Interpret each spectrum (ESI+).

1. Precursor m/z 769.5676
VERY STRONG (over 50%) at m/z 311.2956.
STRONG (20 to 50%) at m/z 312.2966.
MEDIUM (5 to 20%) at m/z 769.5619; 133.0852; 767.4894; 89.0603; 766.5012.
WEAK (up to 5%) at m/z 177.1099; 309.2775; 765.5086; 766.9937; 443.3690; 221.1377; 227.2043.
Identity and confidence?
Ion formula C40H81O13+; adduct and structure open. This scan alone may not settle the call. It comes off at 7.8 min.

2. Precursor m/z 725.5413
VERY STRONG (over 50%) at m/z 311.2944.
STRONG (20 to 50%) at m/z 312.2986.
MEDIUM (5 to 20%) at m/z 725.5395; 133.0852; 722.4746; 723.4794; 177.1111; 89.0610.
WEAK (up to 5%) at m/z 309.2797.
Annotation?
Tentative composition C38H77O12+. This ion alone may not settle the call. It comes off at 7.8 min.
Fragment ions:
725.5395 C38H77O12+ precursor
311.2944 C20H39O2+
177.1111 C8H17O4+
133.0852 C6H13O3+

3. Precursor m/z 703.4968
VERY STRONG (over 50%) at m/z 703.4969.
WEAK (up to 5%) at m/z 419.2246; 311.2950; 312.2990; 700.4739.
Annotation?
Ion C36H72NaO11+, likely [M+Na]+ of C36H72O11; structure open. This scan alone may not settle the call. It comes off at 7.9 min.
Candidates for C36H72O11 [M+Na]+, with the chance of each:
CCCCCCCCCCCCCCCCCC(=O)OCCOCCOCCOCCOCCOCCOCCOCCOCCO 36%
something else 64%
Fragment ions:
703.4969 C36H72NaO11+ precursor
419.2246 C18H36NaO9+
311.2950 C20H39O2+

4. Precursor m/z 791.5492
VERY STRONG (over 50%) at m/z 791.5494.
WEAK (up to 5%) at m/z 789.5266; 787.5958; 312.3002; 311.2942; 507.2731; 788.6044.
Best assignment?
Tentative composition C40H80NaO13+. This ion alone may not settle the call. It comes off at 7.8 min.

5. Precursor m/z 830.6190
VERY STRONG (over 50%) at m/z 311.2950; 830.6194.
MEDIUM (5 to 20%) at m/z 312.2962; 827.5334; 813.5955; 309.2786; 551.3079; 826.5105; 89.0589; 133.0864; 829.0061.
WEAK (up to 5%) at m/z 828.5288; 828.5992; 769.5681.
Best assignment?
Ion C42H88NO14+, likely [M+NH4]+ of C42H84O14; structure open. It comes off at 7.8 min.
Candidates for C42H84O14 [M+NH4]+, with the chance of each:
CCCCCCCCCCCCCCCCCC(=O)OCCOCCOCCOCCOCCOCCOCCOCCOCCOCCOCCOCCO 53%
CCCCCCCCC(CCCCCCCC)C(=O)OCCOCCOCCOCCOCCOCCOCCOCCOCCOCCOCCOCCO 5%
something else 42%
Fragment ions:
830.6194 C42H88NO14+ precursor
813.5955 C42H85O14+ (loss of NH3)
769.5681 C40H81O13+ (loss of C2H7NO)
311.2950 C20H39O2+
309.2786 C20H37O2+
133.0864 C6H13O3+
89.0589 C4H9O2+

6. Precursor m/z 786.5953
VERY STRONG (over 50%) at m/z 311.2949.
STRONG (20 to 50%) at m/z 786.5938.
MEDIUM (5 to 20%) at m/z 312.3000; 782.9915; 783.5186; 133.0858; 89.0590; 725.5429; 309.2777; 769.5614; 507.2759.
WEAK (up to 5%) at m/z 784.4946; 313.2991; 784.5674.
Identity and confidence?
Tentative composition C40H84NO13+. This ion alone may not settle the call. It comes off at 7.8 min.
Fragment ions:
786.5938 C40H84NO13+ precursor
725.5429 C38H77O12+ (loss of C2H7NO)
311.2949 C20H39O2+
309.2777 C20H37O2+
133.0858 C6H13O3+
89.0590 C4H9O2+

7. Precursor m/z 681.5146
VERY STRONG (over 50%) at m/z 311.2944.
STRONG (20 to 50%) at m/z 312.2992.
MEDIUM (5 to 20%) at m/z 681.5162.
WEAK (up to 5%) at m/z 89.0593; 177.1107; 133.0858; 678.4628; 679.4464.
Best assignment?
Ion C36H73O11+, likely [M+H]+ of C36H72O11; structure open. This scan alone may not settle the call. It comes off at 7.9 min.
Candidates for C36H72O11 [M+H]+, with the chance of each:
CCCCCCCCCCCCCCCCCC(=O)OCCOCCOCCOCCOCCOCCOCCOCCOCCO 28%
something else 72%
Fragment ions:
681.5162 C36H73O11+ precursor
311.2944 C20H39O2+
133.0858 C6H13O3+
89.0593 C4H9O2+

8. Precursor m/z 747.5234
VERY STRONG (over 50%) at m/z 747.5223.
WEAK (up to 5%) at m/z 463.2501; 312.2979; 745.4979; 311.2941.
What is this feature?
Tentative composition C38H76NaO12+. This scan alone may not settle the call. It comes off at 7.9 min.
